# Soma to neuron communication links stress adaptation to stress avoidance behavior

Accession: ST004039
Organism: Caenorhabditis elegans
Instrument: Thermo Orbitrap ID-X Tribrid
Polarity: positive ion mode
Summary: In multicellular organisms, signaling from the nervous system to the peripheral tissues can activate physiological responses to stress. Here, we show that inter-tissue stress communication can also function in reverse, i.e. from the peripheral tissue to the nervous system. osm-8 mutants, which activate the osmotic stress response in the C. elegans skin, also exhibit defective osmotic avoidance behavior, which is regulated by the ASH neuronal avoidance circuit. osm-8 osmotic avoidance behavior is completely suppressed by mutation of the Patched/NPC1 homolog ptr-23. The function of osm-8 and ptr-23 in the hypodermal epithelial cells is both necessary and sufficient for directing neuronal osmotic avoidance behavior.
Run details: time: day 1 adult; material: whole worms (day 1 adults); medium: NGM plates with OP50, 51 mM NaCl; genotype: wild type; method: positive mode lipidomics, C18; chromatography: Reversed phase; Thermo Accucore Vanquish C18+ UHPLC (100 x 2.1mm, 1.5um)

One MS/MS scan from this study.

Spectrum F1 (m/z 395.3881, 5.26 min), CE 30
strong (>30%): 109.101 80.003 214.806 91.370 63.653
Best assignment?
Ion formula C26H51O2+; adduct and structure open. This scan alone may not settle the call. Some main peaks are unassigned, so the spectrum may be mixed. The spectrum may be mixed.
